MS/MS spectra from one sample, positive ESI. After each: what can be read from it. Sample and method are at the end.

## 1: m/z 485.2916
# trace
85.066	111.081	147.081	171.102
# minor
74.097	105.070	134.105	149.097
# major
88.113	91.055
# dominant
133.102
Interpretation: [M+H]+ of C29H40O6, probably CCCc1ccc(C2OC(C(O)CO)C3OC(c4ccc(CCC)cc4)OC(CCC)C3O2)cc1. Likely class: Benzene and substituted derivatives. Observed at 102 s.
Fragment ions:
- 91.055: C7H7+ benzyl/tropylium
- 105.070: C8H9+
- 133.102: C10H13+
- 149.097: C10H13O+
Structure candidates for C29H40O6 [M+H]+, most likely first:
- CCCc1ccc(C2OC(C(O)CO)C3OC(c4ccc(CCC)cc4)OC(CCC)C3O2)cc1, p=73%
- not listed, p=27%

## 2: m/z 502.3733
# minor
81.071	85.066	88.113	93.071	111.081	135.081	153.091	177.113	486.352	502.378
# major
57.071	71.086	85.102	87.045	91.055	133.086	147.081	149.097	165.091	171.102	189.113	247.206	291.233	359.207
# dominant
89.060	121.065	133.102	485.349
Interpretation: [M+NH4]+ of C27H48O7; a weak lead is CCCCCCCCCc1ccc(OCCOCCOCCOCCOCCOCCO)cc1 or something close to it. Observed at 103 s.
Fragment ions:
- 57.071: C4H9+
- 71.086: C5H11+
- 81.071: C6H9+
- 85.066: C5H9O+
- 85.102: C6H13+
- 87.045: C4H7O2+
- 91.055: C7H7+
- 93.071: C7H9+
- 111.081: C7H11O+
- 121.065: C8H9O+
- 133.102: C10H13+
- 135.081: C9H11O+
- 147.081: C10H11O+
- 149.097: C10H13O+
- 153.091: C9H13O2+
- 165.091: C10H13O2+
- 171.102: C9H15O3+
- 189.113: C9H17O4+
- 247.206: C17H27O+
- 485.349: C27H49O7+ loss of NH3
- 502.378: precursor
Structure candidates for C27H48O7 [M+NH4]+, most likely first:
- CCCCCCCCCc1ccc(OCCOCCOCCOCCOCCOCCO)cc1, p=32%
- CCCCCCC(C)(C)c1ccc(OCCOCCOCCOCCOCCOCCO)cc1, p=8%
- CCCCCCCCCc1ccccc1OCCOCCOCCOCCOCCOCCO, p=6%
- CCC(C)(C)CC(C)(C)c1ccc(OCCOCCOCCOCCOCCOCCO)cc1 (in silico), p=3%
- not listed, p=51%

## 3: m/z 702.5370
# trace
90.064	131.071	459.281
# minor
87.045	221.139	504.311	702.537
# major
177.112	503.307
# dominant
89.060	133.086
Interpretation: Likely formula C35H72O12 ([M+NH4]+, ion C35H76NO12+). Likely class: Organooxygen compounds. Observed at 103 s.
Fragment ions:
- 87.045: C4H7O2+
- 89.060: C4H9O2+
- 133.086: C6H13O3+
- 177.112: C8H17O4+
- 221.139: C10H21O5+
- 503.307: C22H47O12+
- 702.537: precursor
Structure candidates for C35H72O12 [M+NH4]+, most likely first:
- CCCCCCCCCCCCCOCCOCCOCCOCCOCCOCCOCCOCCOCCOCCOCCO, p=46%
- CC(C)CCCCCCCCCCOCCOCCOCCOCCOCCOCCOCCOCCOCCOCCOCCO, p=4%
- not listed, p=50%

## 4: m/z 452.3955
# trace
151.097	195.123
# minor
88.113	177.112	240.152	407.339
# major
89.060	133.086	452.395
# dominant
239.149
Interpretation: Composition C24H54NO6+; not identified further. Observed at 103 s.

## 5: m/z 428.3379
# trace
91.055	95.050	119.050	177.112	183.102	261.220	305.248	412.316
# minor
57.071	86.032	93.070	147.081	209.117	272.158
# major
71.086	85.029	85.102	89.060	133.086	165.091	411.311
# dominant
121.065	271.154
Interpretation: Likely formula C24H42O5 ([M+NH4]+, ion C24H46NO5+). Observed at 103 s.
Fragment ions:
- 57.071: C4H9+
- 71.086: C5H11+
- 85.029: C4H5O2+
- 85.102: C6H13+
- 93.070: C7H9+
- 121.065: C8H9O+
- 147.081: C10H11O+
- 165.091: C10H13O2+
- 209.117: C12H17O3+

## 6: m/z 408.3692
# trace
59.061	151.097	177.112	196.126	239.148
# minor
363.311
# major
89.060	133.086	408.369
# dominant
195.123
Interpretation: Likely formula C22H46O5 ([M+NH4]+, ion C22H50NO5+). Likely class: Organooxygen compounds. Observed at 104 s.
Fragment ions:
- 195.123: C8H19O5+
- 408.369: precursor
Structure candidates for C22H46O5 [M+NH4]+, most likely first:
- 2-[2-[2-(2-tetradecoxyethoxy)ethoxy]ethoxy]ethanol, CCCCCCCCCCCCCCOCCOCCOCCOCCO, p=22%
- CCCCCCCCCCCCC(C)OCCOCCOCCOCCO (in silico), p=3%
- not listed, p=75%

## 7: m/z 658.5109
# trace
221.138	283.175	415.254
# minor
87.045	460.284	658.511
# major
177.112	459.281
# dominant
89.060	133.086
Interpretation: Likely formula C33H68O11 ([M+NH4]+, ion C33H72NO11+). Likely class: Organooxygen compounds. Observed at 104 s.
Fragment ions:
- 87.045: C4H7O2+
- 89.060: C4H9O2+
- 133.086: C6H13O3+
- 177.112: C8H17O4+
- 459.281: C20H43O11+
- 658.511: precursor
Structure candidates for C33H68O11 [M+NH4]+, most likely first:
- C13-Alcohol-10-ethoxylate, CCCCCCCCCCCCCOCCOCCOCCOCCOCCOCCOCCOCCOCCOCCO, p=23%
- CCCCCCCCCCCC(C)OCCOCCOCCOCCOCCOCCOCCOCCOCCOCCO, p=20%
- CC(C)CCCCCCCCCCOCCOCCOCCOCCOCCOCCOCCOCCOCCOCCO, p=5%
- not listed, p=52%

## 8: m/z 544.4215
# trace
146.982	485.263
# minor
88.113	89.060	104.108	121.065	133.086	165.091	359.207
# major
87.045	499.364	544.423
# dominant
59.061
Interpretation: Composition C30H58NO7+; not identified further. This scan alone may not settle the call. Some main peaks are unassigned, so the spectrum may be mixed. Observed at 104 s.

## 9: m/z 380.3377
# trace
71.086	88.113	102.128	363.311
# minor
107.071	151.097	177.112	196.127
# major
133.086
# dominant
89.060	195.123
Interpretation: [M+NH4]+ of C20H42O5; a weak lead is 3,6,9,12-Tetraoxatetracosan-1-ol, CCCCCCCCCCCCOCCOCCOCCOCCO or something close to it. Likely class: Organooxygen compounds. Observed at 105 s.
Fragment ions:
- 107.071: C4H11O3+
- 151.097: C6H15O4+
- 195.123: C8H19O5+
Structure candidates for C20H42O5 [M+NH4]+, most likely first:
- 3,6,9,12-Tetraoxatetracosan-1-ol, CCCCCCCCCCCCOCCOCCOCCOCCO, p=69%
- 2-[2-[2-(2-dodecan-2-yloxyethoxy)ethoxy]ethoxy]ethanol, CCCCCCCCCCC(C)OCCOCCOCCOCCO, p=9%
- 2-[2-[2-(2-dodecan-3-yloxyethoxy)ethoxy]ethoxy]ethanol, CCCCCCCCCC(CC)OCCOCCOCCOCCO, p=6%
- not listed, p=16%

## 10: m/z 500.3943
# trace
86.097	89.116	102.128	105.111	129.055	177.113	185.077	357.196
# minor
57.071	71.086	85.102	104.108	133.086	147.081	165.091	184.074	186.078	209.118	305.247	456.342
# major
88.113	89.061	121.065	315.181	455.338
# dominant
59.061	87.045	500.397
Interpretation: Mass differences fit C2H7N to 455.338. By mass alone: 133.086 C6H13O3+, 121.065 C8H9O+, 104.108 C5H14NO+, 89.061 C4H9O2+, 88.113 C5H14N+, 87.045 C4H7O2+, 85.102 C6H13+, 71.086 C5H11+, 59.061 C2H7N2+. Possible markers: 133.086 (polyethylene glycol unit), 89.061 (polyethylene glycol unit). Observed at 105 s.

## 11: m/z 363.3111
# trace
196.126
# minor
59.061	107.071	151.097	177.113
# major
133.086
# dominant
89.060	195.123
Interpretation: [M+H]+ of C20H42O5; a weak lead is 3,6,9,12-Tetraoxatetracosan-1-ol, CCCCCCCCCCCCOCCOCCOCCOCCO or something close to it. Likely class: Organooxygen compounds. Observed at 105 s.
Fragment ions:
- 107.071: C4H11O3+
- 151.097: C6H15O4+
- 195.123: C8H19O5+
Structure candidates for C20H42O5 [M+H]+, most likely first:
- 3,6,9,12-Tetraoxatetracosan-1-ol, CCCCCCCCCCCCOCCOCCOCCOCCO, p=50%
- 2-[2-[2-(2-dodecan-2-yloxyethoxy)ethoxy]ethoxy]ethanol, CCCCCCCCCCC(C)OCCOCCOCCOCCO, p=8%
- not listed, p=42%

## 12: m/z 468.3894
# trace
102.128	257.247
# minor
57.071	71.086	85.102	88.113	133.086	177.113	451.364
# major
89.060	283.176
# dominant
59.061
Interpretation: Likely formula C24H50O7 ([M+NH4]+, ion C24H54NO7+). Some main peaks are unassigned, so the spectrum may be mixed. Observed at 107 s.

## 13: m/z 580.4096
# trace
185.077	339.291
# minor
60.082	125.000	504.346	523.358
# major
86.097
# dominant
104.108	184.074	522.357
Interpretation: Tentative composition C28H59N3O7P+. Likely class: Glycerophospholipids. Observed at 107 s.
Fragment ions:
- 60.082: C3H10N+
- 86.097: C5H12N+
- 104.108: C5H14NO+
- 125.000: C2H6O4P+
- 184.074: C5H15NO4P+
- 504.346: C26H51NO6P+ loss of C2H8N2O
- 522.357: C26H53NO7P+ loss of C2H6N2

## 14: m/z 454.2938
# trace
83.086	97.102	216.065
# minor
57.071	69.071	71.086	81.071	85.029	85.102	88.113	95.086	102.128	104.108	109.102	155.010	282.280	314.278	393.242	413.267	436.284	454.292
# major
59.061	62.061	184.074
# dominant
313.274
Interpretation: Composition C21H45NO7P+; not identified further. Observed at 108 s.

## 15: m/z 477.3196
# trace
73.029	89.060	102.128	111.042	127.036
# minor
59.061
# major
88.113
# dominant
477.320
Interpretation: Tentative composition C26H46NaO6+. Another ion of the same compound would help confirm this. Observed at 109 s.

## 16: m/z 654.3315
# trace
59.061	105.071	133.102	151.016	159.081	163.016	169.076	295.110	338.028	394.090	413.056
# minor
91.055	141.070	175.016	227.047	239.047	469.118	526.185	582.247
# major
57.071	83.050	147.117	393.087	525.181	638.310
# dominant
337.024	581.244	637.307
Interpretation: [M+NH4]+ of C33H50O8P2; best candidate, uncertain: CC(C)(C)c1ccc(OP2(=O)OCC3(CO2)COP(=O)(Oc2ccc(C(C)(C)C)cc2C(C)(C)C)OC3)c(C(C)(C)C)c1. Observed at 109 s.
Fragment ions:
- 57.071: C4H9+
- 83.050: C5H7O+
- 91.055: C7H7+
- 141.070: C11H9+
- 147.117: C11H15+
- 175.016: C6H8O4P+
- 227.047: C10H12O4P+
- 239.047: C11H12O4P+
- 393.087: C15H23O8P2+
- 469.118: C21H27O8P2+
- 525.181: C25H35O8P2+
- 581.244: C29H43O8P2+ loss of C4H11N
- 637.307: C33H51O8P2+ loss of NH3
Structure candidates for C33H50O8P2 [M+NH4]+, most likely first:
- CC(C)(C)c1ccc(OP2(=O)OCC3(CO2)COP(=O)(Oc2ccc(C(C)(C)C)cc2C(C)(C)C)OC3)c(C(C)(C)C)c1, p=64%
- not listed, p=36%

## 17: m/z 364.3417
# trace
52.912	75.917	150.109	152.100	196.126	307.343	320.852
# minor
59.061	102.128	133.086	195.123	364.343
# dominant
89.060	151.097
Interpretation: [M+NH4]+ of C20H42O4; a weak lead is 2-[2-(2-tetradecoxyethoxy)ethoxy]ethanol, CCCCCCCCCCCCCCOCCOCCOCCO or something close to it. Likely class: Organooxygen compounds. Observed at 110 s.
Fragment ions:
- 151.097: C6H15O4+
- 364.343: precursor
Structure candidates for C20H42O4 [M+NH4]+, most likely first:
- 2-[2-(2-tetradecoxyethoxy)ethoxy]ethanol, CCCCCCCCCCCCCCOCCOCCOCCO, p=49%
- 2-[2-(2-tetradecan-2-yloxyethoxy)ethoxy]ethanol, CCCCCCCCCCCCC(C)OCCOCCOCCO, p=5%
- not listed, p=46%

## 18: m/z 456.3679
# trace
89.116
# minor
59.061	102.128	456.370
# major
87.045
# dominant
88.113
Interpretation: Tentative composition C26H50NO5+. This scan alone may not settle the call. Observed at 111 s.
Fragment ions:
- 87.045: C4H7O2+
- 88.113: C5H14N+
- 102.128: C6H16N+
- 456.370: precursor
Structure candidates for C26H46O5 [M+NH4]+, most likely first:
- CCCCCCCCc1ccc(OCCOCCOCCOCCOCCCC)cc1, p=11%
- not listed, p=89%

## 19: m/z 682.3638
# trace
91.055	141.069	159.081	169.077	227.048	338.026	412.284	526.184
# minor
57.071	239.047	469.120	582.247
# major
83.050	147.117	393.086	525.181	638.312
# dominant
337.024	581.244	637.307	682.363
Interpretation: By mass alone: 147.117 C11H15+, 83.050 C5H7O+, 57.071 C4H9+. Formula candidates: C35H56NO10S+ 0.08. Observed at 111 s.

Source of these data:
Sample origin: Homo sapiens
Extract: chloroform/methanol (2:1)
Material: plasma
Method: positive mode (ESI+)
Dataset: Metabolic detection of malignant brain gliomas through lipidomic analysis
